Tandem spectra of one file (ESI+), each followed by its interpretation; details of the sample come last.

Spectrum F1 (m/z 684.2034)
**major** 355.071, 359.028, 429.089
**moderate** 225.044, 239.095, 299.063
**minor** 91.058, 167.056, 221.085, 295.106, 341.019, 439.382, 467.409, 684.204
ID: Likely siloxane background ion. (p = 0.95). RT 1419 s.

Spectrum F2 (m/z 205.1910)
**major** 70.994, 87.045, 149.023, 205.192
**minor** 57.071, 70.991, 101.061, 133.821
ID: Best ion formula, uncertain: C10H25N2O2+. Another ion of the same compound would help confirm this. RT 1421 s.

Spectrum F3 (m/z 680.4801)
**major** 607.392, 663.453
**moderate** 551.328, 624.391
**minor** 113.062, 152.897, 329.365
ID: Tentatively Tris(2,4-di-tert-butylphenyl)phosphate, CC(C)(C)c1ccc(OP(=O)(Oc2ccc(C(C)(C)C)cc2C(C)(C)C)Oc2ccc(C(C)(C)C)cc2C(C)(C)C)c(C(C)(C)C)c1 (C42H63O4P, [M+NH4]+). A better scan would help confirm this. (p = 0.69). RT 1422 s.
Annotated peaks: 551.328 C34H48O4P+; 607.392 C38H56O4P+ (loss of C4H11N); 663.453 C42H64O4P+ (loss of NH3)
Structure candidates for C42H63O4P [M+NH4]+, most likely first: Tris(2,4-di-tert-butylphenyl)phosphate, CC(C)(C)c1ccc(OP(=O)(Oc2ccc(C(C)(C)C)cc2C(C)(C)C)Oc2ccc(C(C)(C)C)cc2C(C)(C)C)c(C(C)(C)C)c1, p=0.69; none of these, p=0.31

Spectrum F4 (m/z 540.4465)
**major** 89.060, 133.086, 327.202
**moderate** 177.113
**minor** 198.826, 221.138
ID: [M+NH4]+ of C28H58O8; a weak lead is CCCCCCCCCCCCCCOCCOCCOCCOCCOCCOCCOCCO or something close to it. Class: Organooxygen compounds. (p = 0.59). RT 1422 s.
Annotated peaks: 327.202 C14H31O8+
Structure candidates for C28H58O8 [M+NH4]+, most likely first: CCCCCCCCCCCCCCOCCOCCOCCOCCOCCOCCOCCO, p=0.59; none of these, p=0.41

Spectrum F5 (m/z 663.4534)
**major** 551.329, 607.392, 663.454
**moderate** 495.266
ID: Likely Tris(2,4-di-tert-butylphenyl)phosphate, CC(C)(C)c1ccc(OP(=O)(Oc2ccc(C(C)(C)C)cc2C(C)(C)C)Oc2ccc(C(C)(C)C)cc2C(C)(C)C)c(C(C)(C)C)c1 (C42H63O4P, [M+H]+). Class: Organic phosphoric acids and derivatives. (p = 0.78). RT 1423 s.
Annotated peaks: 495.266 C30H40O4P+; 551.329 C34H48O4P+; 607.392 C38H56O4P+ (loss of C4H8); 663.454 C42H64O4P+ (precursor)
Structure candidates for C42H63O4P [M+H]+, most likely first: Tris(2,4-di-tert-butylphenyl)phosphate, CC(C)(C)c1ccc(OP(=O)(Oc2ccc(C(C)(C)C)cc2C(C)(C)C)Oc2ccc(C(C)(C)C)cc2C(C)(C)C)c(C(C)(C)C)c1, p=0.78; none of these, p=0.22

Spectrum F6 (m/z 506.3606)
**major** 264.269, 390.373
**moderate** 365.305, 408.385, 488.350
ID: Likely the lipid CerP 26:1;O2 (C26H52NO6P, [M+H]+). (p = 0.78). RT 1427 s.
Annotated peaks: 264.269 C18H34N+; 365.305 C23H41O3+; 408.385 C26H50NO2+ (loss of H3PO4); 488.350 C26H51NO5P+ (loss of H2O)

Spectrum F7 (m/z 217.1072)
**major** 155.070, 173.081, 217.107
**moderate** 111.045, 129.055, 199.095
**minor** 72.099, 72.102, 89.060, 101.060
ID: Tentatively Lactone G (AA-DEG), O=C1CCCCC(=O)OCCOCCO1 (C10H16O5, [M+H]+). A better scan would help confirm this. (p = 0.58). RT 1429 s.
Annotated peaks: 89.060 C4H9O2+; 111.045 C6H7O2+; 129.055 C6H9O3+ (loss of C4H8O2); 155.070 C8H11O3+ (loss of C2H6O2); 173.081 C8H13O4+ (loss of C2H4O); 217.107 C10H17O5+ (precursor)
Structure candidates for C10H16O5 [M+H]+, most likely first: Lactone G (AA-DEG), O=C1CCCCC(=O)OCCOCCO1, p=0.58; none of these, p=0.42

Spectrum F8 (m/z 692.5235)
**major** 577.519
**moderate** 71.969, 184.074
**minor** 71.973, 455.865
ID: Best ion formula, uncertain: C37H75NO8P+. Class: Glycerophospholipids. (p = 0.86). RT 1432 s.

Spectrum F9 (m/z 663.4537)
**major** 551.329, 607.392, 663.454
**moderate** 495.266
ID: Likely Tris(2,4-di-tert-butylphenyl)phosphate, CC(C)(C)c1ccc(OP(=O)(Oc2ccc(C(C)(C)C)cc2C(C)(C)C)Oc2ccc(C(C)(C)C)cc2C(C)(C)C)c(C(C)(C)C)c1 (C42H63O4P, [M+H]+). Class: Organic phosphoric acids and derivatives. (p = 0.78). RT 1433 s.
Annotated peaks: 495.266 C30H40O4P+; 551.329 C34H48O4P+; 607.392 C38H56O4P+ (loss of C4H8); 663.454 C42H64O4P+ (precursor)
Structure candidates for C42H63O4P [M+H]+, most likely first: Tris(2,4-di-tert-butylphenyl)phosphate, CC(C)(C)c1ccc(OP(=O)(Oc2ccc(C(C)(C)C)cc2C(C)(C)C)Oc2ccc(C(C)(C)C)cc2C(C)(C)C)c(C(C)(C)C)c1, p=0.78; none of these, p=0.22

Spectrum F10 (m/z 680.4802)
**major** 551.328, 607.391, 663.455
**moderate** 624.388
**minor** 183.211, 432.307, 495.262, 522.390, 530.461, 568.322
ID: Best ion formula, uncertain: C42H67NO4P+. Another ion of the same compound would help confirm this. (p = 0.74). RT 1433 s.
Annotated peaks: 551.328 C34H48O4P+; 607.391 C38H56O4P+ (loss of C4H11N); 663.455 C42H64O4P+ (loss of NH3)

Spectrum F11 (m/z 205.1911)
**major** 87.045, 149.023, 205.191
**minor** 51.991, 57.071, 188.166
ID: Best ion formula, uncertain: C10H25N2O2+. Another ion of the same compound would help confirm this. (p = 0.69). RT 1434 s.
Annotated peaks: 57.071 C4H9+; 87.045 C4H7O2+; 205.191 C10H25N2O2+ (precursor)

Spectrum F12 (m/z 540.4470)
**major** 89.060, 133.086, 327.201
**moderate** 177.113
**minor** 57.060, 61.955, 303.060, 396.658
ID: [M+NH4]+ of C28H58O8; a weak lead is CCCCCCCCCCCCCCOCCOCCOCCOCCOCCOCCOCCO or something close to it. Class: Organooxygen compounds. (p = 0.59). RT 1434 s.
Annotated peaks: 327.201 C14H31O8+
Structure candidates for C28H58O8 [M+NH4]+, most likely first: CCCCCCCCCCCCCCOCCOCCOCCOCCOCCOCCOCCO, p=0.59; none of these, p=0.41

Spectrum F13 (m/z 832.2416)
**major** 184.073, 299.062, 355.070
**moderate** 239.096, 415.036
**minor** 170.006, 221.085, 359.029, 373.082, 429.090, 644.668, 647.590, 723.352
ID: Likely siloxane background ion. (p = 0.95). RT 1435 s.

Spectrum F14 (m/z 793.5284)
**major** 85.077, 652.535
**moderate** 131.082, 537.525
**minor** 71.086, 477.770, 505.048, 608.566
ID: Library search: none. No confident formula. Fragments with one fitting formula: 131.082 C5H11N2O2+, 85.077 C4H9N2+. RT 1435 s.

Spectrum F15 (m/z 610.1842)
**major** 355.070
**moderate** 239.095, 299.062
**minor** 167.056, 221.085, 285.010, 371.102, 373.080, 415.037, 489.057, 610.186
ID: Likely siloxane background ion. (p = 0.95). RT 1436 s.

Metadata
Source: Mus musculus
Mass spectrometer: Q Exactive
Study design: LC-MS/MS data from mouse whole brain lipid extracts and lipid standard mixes were acquired to support FDR-controlled metabolite annotation for imaging mass spectrometry. The runs differ mainly in collision energy and sample type (brain extract vs standard mix).
Sample metadata: material: whole brain; genotype: wild type; extract: chloroform lipid extract, 3x diluted
Data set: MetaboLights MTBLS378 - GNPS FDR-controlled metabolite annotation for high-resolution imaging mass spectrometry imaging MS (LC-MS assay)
Tags: GNPS Metabolomics MetaboLights
